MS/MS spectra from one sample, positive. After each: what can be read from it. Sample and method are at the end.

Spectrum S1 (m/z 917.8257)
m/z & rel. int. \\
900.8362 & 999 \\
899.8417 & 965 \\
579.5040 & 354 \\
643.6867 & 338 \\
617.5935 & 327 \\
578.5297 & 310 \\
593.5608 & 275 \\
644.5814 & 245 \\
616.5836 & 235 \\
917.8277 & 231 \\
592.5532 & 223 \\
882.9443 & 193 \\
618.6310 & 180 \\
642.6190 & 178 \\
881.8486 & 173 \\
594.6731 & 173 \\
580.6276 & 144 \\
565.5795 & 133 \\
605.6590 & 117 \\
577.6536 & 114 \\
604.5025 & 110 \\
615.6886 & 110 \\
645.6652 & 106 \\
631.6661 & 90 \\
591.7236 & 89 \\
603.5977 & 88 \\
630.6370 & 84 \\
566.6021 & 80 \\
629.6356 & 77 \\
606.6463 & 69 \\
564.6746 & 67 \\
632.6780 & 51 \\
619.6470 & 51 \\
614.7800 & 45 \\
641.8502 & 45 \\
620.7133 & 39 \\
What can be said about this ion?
Ion formula probably C57H109N2O6+. This ion alone may not settle the call. Elutes at 28.2 min.

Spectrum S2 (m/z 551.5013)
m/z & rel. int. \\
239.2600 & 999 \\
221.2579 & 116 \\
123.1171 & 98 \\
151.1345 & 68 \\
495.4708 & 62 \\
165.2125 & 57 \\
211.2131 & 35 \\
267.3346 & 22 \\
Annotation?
Ion formula probably C35H67O4+. A better scan would help confirm this. Elutes at 28.3 min.

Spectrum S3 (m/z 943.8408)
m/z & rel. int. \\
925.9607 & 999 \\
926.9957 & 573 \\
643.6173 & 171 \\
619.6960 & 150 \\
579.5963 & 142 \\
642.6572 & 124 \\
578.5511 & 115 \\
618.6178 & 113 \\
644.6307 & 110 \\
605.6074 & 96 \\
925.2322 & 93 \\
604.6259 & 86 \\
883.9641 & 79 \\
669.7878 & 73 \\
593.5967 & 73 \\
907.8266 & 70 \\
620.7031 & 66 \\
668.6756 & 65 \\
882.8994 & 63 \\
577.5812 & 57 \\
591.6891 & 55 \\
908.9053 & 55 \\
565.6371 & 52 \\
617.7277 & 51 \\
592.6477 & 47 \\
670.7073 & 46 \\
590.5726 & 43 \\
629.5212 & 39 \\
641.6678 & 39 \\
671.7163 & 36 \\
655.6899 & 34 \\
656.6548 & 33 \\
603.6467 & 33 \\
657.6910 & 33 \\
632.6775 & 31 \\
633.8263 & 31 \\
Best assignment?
Ion formula probably C59H111N2O6+. This ion alone may not settle the call. Much of the strong signal is not assigned to this ion. Elutes at 28.3 min.

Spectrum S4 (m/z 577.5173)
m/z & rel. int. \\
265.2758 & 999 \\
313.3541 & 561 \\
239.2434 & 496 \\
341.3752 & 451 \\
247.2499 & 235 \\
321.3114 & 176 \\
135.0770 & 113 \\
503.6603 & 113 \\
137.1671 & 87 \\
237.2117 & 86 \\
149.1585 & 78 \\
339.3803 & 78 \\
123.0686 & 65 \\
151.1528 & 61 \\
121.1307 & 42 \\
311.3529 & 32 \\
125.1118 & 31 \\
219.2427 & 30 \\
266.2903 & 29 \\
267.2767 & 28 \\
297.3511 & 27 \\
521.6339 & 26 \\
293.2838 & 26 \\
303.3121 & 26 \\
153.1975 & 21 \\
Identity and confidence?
Ion formula C37H69O4+; adduct and structure open. A better scan would help confirm this. Elutes at 28.4 min.

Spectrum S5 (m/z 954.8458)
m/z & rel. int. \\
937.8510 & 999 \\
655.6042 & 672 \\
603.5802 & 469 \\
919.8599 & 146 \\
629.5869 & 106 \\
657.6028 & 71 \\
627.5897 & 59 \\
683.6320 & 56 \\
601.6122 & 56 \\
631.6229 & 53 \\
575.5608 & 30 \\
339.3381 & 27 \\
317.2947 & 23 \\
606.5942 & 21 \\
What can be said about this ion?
Ion formula probably C61H112NO6+. Elutes at 28.4 min.

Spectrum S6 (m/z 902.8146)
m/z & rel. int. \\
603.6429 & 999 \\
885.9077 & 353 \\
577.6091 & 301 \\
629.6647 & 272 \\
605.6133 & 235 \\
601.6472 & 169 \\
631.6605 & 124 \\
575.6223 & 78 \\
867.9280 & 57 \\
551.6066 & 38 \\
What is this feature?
Ion formula C57H108NO6+; adduct and structure open. A better scan would help confirm this. Elutes at 28.4 min.

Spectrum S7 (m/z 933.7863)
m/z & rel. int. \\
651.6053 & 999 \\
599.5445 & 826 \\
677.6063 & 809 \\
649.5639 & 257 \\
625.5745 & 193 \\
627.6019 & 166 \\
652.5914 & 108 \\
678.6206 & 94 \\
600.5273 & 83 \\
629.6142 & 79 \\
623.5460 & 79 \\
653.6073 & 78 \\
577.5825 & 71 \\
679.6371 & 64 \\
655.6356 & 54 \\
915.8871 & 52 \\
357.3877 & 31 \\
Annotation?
C59H106NaO6+; most likely C59H106O6 as [M+Na]+. No structure assigned. Likely class: Glycerolipids. A better scan would help confirm this. Elutes at 28.5 min.
Peak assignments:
- 625.5745 C39H77O5+
- 655.6356 C43H84NaO2+

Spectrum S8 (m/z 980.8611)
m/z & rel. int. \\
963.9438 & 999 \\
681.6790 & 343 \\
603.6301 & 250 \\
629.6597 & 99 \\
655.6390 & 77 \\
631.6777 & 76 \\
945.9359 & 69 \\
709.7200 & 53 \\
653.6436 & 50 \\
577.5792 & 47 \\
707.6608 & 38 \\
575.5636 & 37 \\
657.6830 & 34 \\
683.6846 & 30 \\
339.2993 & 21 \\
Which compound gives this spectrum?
Ion formula probably C63H114NO6+. Much of the strong signal is not assigned to this ion. Elutes at 28.5 min.

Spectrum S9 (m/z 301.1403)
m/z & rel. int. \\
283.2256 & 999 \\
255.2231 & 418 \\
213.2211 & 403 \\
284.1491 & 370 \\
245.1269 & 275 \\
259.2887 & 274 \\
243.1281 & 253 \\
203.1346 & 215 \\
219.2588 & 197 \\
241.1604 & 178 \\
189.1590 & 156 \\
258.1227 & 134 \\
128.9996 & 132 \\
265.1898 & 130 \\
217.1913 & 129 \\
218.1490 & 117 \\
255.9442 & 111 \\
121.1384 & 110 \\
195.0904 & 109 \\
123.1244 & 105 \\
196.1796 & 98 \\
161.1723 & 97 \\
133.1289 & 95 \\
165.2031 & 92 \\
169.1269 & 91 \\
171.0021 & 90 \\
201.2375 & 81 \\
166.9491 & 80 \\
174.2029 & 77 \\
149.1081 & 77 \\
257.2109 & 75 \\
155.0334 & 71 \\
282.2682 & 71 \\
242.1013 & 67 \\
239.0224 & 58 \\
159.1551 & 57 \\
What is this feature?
Ion formula C16H22NaO4+; adduct and structure open. This ion alone may not settle the call. Elutes at 28.5 min.

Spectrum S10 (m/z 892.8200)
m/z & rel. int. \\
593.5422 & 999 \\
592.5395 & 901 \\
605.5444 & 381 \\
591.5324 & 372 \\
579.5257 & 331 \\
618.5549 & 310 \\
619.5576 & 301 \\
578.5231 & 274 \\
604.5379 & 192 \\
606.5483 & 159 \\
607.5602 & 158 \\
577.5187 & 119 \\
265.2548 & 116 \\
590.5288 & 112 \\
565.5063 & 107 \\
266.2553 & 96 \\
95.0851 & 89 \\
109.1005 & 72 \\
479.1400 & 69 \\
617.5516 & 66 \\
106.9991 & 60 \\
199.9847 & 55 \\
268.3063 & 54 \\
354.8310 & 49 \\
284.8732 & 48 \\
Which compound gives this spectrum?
Ion formula probably C56H108NO6+. What was isolated is the M+2 isotope of that ion. Elutes at 28.5 min.

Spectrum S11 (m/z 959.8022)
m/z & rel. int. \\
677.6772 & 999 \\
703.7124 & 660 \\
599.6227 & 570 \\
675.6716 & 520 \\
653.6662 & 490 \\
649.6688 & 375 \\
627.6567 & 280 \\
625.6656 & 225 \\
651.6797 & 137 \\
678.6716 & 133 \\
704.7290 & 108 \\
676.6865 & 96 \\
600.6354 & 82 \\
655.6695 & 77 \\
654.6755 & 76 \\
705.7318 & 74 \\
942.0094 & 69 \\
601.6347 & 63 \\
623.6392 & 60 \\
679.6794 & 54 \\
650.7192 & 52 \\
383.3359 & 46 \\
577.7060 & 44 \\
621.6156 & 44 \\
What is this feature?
Ion formula probably C61H108NaO6+. This ion alone may not settle the call. Elutes at 28.6 min.

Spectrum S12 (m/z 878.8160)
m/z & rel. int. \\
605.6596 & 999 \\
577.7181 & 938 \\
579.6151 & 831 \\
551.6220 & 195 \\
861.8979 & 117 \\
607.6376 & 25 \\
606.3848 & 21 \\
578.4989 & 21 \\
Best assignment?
C55H108NO6+; most likely C55H104O6 as [M+NH4]+. No structure assigned. Elutes at 28.8 min.

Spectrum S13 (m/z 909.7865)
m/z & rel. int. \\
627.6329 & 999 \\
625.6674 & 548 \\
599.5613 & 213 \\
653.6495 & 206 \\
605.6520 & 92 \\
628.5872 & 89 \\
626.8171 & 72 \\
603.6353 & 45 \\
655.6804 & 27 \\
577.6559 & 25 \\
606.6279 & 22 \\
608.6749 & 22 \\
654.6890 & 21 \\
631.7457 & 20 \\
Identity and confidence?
Ion formula C57H106NaO6+; adduct and structure open. A better scan would help confirm this. Elutes at 28.8 min.

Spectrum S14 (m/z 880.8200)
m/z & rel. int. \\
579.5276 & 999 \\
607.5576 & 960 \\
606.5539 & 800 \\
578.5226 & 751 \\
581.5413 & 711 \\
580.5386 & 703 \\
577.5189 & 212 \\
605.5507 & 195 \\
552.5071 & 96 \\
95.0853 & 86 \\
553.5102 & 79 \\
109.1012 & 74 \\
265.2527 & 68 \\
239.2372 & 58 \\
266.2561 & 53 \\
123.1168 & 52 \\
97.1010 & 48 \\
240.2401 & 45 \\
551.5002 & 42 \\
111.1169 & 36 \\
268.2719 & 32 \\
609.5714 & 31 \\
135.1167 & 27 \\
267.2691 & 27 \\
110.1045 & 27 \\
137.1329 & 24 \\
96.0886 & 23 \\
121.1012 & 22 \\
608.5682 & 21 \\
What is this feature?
Ion formula probably C55H108NO6+. What was isolated is the M+2 isotope of that ion. Elutes at 28.8 min.

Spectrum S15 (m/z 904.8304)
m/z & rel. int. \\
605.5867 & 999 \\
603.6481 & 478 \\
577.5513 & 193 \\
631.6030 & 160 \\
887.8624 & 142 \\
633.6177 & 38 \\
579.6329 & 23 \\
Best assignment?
Ion formula probably C57H110NO6+. Elutes at 28.8 min.
Peak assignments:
- 605.5867 C40H77O3+
- 631.6030 C42H79O3+

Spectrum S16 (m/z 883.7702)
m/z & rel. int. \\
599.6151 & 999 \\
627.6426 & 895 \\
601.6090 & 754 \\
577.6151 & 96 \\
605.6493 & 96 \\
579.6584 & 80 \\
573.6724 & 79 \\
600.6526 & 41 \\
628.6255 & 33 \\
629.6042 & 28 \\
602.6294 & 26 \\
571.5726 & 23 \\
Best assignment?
Ion formula C55H104NaO6+; adduct and structure open. A better scan would help confirm this. Elutes at 28.8 min.

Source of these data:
Organism or sample type: Homo sapiens
MS platform: LTQ Orbitrap Velos
Time: 0 h
Extract: chloroform/methanol lipid phase (MPLEx)
Material: hepatocarcinoma cell line cells
Treatment: mock infection (no virus)
Method: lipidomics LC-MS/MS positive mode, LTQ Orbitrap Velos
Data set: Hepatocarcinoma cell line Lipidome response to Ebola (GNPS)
